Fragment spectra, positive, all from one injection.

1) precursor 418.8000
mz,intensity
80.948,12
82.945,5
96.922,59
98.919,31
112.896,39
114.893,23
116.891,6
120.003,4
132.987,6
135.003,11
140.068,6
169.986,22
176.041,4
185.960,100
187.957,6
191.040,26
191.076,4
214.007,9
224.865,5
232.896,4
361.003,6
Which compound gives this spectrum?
Reads as inorganic or metal-containing ion. Confidence 0.80. It comes off at 0.3 min.

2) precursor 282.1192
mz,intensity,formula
97.101,2,
122.072,5,C6H8N3+
136.931,9,
150.077,100,C6H8N5+
154.932,3,
154.942,16,
161.048,2,
172.953,16,
190.964,2,
241.016,17,
241.067,4,
259.025,19,
282.119,11,C11H16N5O4+ precursor
Identity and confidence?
Best ion formula, uncertain: C11H16N5O4+. Likely class: Purine nucleosides. Confidence 0.90. It comes off at 0.5 min.

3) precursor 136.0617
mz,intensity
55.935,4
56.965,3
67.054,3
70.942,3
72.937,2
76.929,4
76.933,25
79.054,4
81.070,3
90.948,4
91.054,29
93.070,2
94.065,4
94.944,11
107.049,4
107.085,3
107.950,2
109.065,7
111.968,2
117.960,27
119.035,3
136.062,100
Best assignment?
Best ion formula, uncertain: C5H6N5+. It comes off at 1.7 min.

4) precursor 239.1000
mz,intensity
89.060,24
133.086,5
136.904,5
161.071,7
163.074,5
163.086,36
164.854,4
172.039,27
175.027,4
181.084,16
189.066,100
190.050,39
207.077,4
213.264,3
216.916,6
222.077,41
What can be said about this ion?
By mass alone: 133.086 C6H13O3+, 89.060 C4H9O2+. Often a marker: 89.060 (polyethylene glycol unit); isomers are possible. It comes off at 2.5 min.

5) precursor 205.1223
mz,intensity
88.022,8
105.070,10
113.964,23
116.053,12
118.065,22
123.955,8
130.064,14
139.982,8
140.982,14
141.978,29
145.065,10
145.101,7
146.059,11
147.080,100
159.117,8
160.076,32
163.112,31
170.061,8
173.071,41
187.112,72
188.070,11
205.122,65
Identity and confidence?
Composition C13H17O2+; not identified further. It comes off at 2.9 min.

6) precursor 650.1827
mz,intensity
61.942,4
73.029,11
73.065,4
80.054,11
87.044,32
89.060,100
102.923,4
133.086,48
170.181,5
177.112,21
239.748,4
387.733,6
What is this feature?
By mass alone: 133.086 C6H13O3+, 89.060 C4H9O2+, 87.044 C4H7O2+, 73.029 C3H5O2+. Often a marker: 133.086 (polyethylene glycol unit), 89.060 (polyethylene glycol unit); isomers are possible. Tentative formulas, best first: C28H32N3O15+, score 0.44. It comes off at 4.1 min.

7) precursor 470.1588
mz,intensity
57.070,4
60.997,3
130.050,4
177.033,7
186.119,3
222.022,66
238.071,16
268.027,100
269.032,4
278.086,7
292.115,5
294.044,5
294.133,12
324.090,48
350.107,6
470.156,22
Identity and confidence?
Tentative formulas, best first: C20H28N3O8S+, score 0.57. If right, neutral C20H27N3O8S, [M+H]+. Under C20H28N3O8S+: assigned ions: 350.107 C17H20NO5S+, 324.090 C15H18NO5S+, 294.133 C15H20NO5+, 294.044 C13H12NO5S+, 278.086 C14H16NO3S+, 268.027 C11H10NO5S+, 238.071 C11H12NO5+, 222.022 C10H8NO3S+, 130.050 C5H8NO3+. It comes off at 4.2 min.

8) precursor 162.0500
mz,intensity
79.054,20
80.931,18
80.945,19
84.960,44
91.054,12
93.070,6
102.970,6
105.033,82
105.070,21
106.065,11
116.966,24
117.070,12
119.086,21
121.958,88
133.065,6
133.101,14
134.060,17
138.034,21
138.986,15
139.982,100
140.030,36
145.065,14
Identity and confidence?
By mass alone: 117.070 C9H9+, 91.054 C7H7+. It comes off at 4.3 min.

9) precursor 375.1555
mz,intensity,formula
81.947,6,
89.902,7,
159.821,8,
259.107,8,C14H15N2O3+
272.115,13,C15H16N2O3+•
287.139,35,C16H19N2O3+ (loss of C3H4O3)
332.136,7,
347.160,100,C18H23N2O5+ (loss of CO)
375.154,53,C19H23N2O6+ precursor
Best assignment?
Likely formula C19H22N2O6 ([M+H]+, ion C19H23N2O6+). Confidence 0.85. It comes off at 4.6 min.
Ranked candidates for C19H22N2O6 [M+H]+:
  0.27 Cc1c(C=O)[nH]c(Cc2[nH]c(C=O)c(C)c2CCC(=O)O)c1CCC(=O)O
  0.04 COC(=O)CCc1c(C=O)[nH]c(C=C2NC(=O)C(CCC(=O)O)=C2C)c1C (in silico)
  0.03 COC(=O)CCc1c(C=C2NC(=O)C(C)=C2CCC(=O)O)[nH]c(C=O)c1C (in silico)
  0.66 something else

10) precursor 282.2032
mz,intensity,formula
55.055,3,
57.070,5,C4H9+
67.055,4,C5H7+
69.034,3,
69.070,5,C5H9+
71.086,4,
81.034,3,
81.070,9,C6H9+
83.086,3,
84.960,3,
93.070,3,
95.086,12,C7H11+
99.080,3,
107.086,3,
109.101,4,
119.049,100,C8H7O+
119.086,3,
121.101,8,C9H13+
135.117,3,
263.200,5,
264.197,3,
282.206,24,C16H28NO3+ precursor
What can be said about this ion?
Best ion formula, uncertain: C16H28NO3+. Confidence 0.79. It comes off at 4.8 min.

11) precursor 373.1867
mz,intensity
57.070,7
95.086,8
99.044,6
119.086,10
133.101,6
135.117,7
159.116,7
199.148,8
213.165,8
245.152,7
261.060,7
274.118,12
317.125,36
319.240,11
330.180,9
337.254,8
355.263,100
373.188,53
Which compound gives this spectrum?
Neutral losses: C4H8 to 317.125. By mass alone: 159.116 C12H15+, 135.117 C10H15+, 133.101 C10H13+, 119.086 C9H11+, 99.044 C5H7O2+, 95.086 C7H11+, 57.070 C4H9+. It comes off at 4.9 min.

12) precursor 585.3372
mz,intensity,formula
81.070,14,C6H9+
84.081,6,C5H10N+
99.045,3,
102.091,12,C5H12NO+
104.107,3,
115.039,6,C5H7O3+
123.117,30,C9H15+
159.065,30,C7H11O4+
176.091,3,
184.073,4,
202.106,12,
216.123,100,C10H18NO4+
216.144,6,
217.126,5,
242.138,3,
298.204,3,
324.220,3,
371.218,6,C18H31N2O6+
376.876,3,
437.718,4,
579.334,4,
585.338,13,C29H49N2O10+ precursor
Identity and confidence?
Best ion formula, uncertain: C29H49N2O10+. Confidence 0.58. It comes off at 5.0 min.

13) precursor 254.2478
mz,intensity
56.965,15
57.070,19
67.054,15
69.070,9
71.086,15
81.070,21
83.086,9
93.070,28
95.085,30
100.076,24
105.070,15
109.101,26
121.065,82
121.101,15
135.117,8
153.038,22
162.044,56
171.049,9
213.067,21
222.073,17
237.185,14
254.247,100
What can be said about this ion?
Composition C16H32NO+; not identified further. This scan alone may not settle the call. It comes off at 5.2 min.

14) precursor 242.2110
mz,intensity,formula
57.070,14,C4H9+
59.921,4,
69.070,7,C5H9+
71.086,5,C5H11+
79.054,4,C6H7+
81.070,6,C6H9+
85.065,8,C5H9O+
85.101,4,C6H13+
95.049,16,C6H7O+
95.085,6,C7H11+
99.068,4,
109.102,4,C8H13+
151.899,4,
165.127,6,C11H17O+ (loss of C3H11NO)
196.206,15,C13H26N+ (loss of CH2O2)
200.201,5,C12H26NO+ (loss of C2H2O)
200.237,18,
213.061,4,
223.169,4,
239.101,4,
242.212,100,C14H28NO2+ precursor
Which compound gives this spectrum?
Best ion formula, uncertain: C14H28NO2+. Confidence 0.84. It comes off at 5.3 min.

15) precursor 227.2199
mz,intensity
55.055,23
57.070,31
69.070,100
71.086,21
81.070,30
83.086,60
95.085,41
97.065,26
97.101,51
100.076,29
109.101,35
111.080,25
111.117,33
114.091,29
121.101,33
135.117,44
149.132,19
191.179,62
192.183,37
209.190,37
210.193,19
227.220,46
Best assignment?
Composition C14H28NO+; not identified further. Likely class: Fatty Acyls. The selected precursor is its M+1 isotope peak. Confidence 0.98. It comes off at 6.3 min.

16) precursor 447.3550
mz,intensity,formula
62.089,3,
69.034,19,C4H5O+
69.070,7,C5H9+
81.070,10,C6H9+
83.050,5,C5H7O+
95.085,4,C7H11+
97.102,6,C7H13+
104.107,5,C5H14NO+
126.052,52,C4H9NNaO2+
129.055,16,C6H9O3+
136.858,4,
146.913,5,
246.229,5,
322.311,18,C21H40NO+
344.292,61,C21H39NNaO+
389.351,72,C23H46N2NaO+ (loss of C2H2O2)
447.356,100,C25H48N2NaO3+ precursor
Which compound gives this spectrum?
Likely formula C25H48N2O3 ([M+Na]+, ion C25H48N2NaO3+). Confidence 0.77. It comes off at 6.4 min.
Ranked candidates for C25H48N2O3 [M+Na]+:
  0.52 CCCCCCCCC=CCCCCCCCC(=O)NCCC[N+](C)(C)CC(=O)[O-]
  0.48 something else

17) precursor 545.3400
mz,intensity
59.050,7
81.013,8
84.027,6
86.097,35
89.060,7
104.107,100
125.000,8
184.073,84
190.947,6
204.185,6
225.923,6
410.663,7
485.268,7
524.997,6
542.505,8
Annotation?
Likely the lipid LPC 18:1 (C26H52NO7P, [M+Na]+). The selected precursor is its M+1 isotope peak. Confidence 0.82. It comes off at 6.5 min.

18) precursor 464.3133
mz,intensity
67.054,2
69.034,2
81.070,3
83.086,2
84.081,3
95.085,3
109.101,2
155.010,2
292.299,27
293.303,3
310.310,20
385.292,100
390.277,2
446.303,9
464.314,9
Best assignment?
Composition C23H47NO6P+; not identified further. It comes off at 6.6 min.

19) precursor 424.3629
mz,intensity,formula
57.070,27,C4H9+
69.070,2,
71.086,26,C5H11+
73.065,5,C4H9O+
85.101,19,C6H13+
87.044,2,
89.060,100,
97.101,4,
99.117,3,
111.117,2,
130.086,3,
133.086,48,
151.096,3,
177.112,9,
195.122,3,
239.149,14,C10H23O6+
257.247,4,
342.181,3,
407.337,15,C22H47O6+ (loss of NH3)
What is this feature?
Tentatively Laureth-5, CCCCCCCCCCCCOCCOCCOCCOCCOCCO or a related isomer (C22H46O6, [M+NH4]+). Likely class: Organooxygen compounds. Confidence 0.69. It comes off at 6.6 min.
Ranked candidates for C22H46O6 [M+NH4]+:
  0.69 Laureth-5, CCCCCCCCCCCCOCCOCCOCCOCCOCCO
  0.07 CCCCCC(C)CCCCCOCCOCCOCCOCCOCCO
  0.06 CCCCCCCCC(C)CCOCCOCCOCCOCCOCCO
  0.03 CCCCCCC(C)CCCCOCCOCCOCCOCCOCCO
  0.15 something else

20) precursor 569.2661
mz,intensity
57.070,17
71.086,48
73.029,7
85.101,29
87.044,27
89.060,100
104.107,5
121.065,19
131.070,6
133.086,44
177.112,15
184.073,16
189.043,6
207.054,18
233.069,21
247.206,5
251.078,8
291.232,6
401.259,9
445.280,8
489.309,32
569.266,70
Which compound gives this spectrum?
Neutral losses: SO3 to 489.309. By mass alone: 133.086 C6H13O3+, 131.070 C6H11O3+, 121.065 C8H9O+, 104.107 C5H14NO+, 89.060 C4H9O2+, 87.044 C4H7O2+, 85.101 C6H13+, 73.029 C3H5O2+, 71.086 C5H11+, 57.070 C4H9+. Often a marker: 133.086 (polyethylene glycol unit), 89.060 (polyethylene glycol unit); isomers are possible. It comes off at 6.7 min.

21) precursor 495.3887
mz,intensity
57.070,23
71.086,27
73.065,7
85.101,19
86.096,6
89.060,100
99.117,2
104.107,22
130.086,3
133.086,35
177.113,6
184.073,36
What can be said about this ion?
By mass alone: 133.086 C6H13O3+, 104.107 C5H14NO+, 89.060 C4H9O2+, 86.096 C5H12N+, 85.101 C6H13+, 73.065 C4H9O+, 71.086 C5H11+, 57.070 C4H9+. Often a marker: 133.086 (polyethylene glycol unit), 104.107 (choline), 89.060 (polyethylene glycol unit); isomers are possible. It comes off at 6.7 min.

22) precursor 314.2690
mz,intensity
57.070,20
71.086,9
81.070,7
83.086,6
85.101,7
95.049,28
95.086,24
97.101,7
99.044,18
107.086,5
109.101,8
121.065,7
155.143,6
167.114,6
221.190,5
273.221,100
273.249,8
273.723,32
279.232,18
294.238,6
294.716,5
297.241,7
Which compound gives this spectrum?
Best ion formula, uncertain: C18H36NO3+. Much of the strong signal is not assigned to this ion. It comes off at 7.1 min.

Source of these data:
Source: Mus musculus
Mass spectrometer: Q Exactive
Study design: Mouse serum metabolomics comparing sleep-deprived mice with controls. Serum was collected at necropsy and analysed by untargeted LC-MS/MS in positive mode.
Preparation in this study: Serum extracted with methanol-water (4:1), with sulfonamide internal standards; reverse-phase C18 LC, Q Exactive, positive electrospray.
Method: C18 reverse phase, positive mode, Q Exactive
Extract: methanol-water (4:1)
Treatment: sleep deprivation
Material: serum
Strain: C57BL/6N
Dataset: ONR Primary - plasma
Keywords: sleep, GNPS, plasma, metabolomics
Accession: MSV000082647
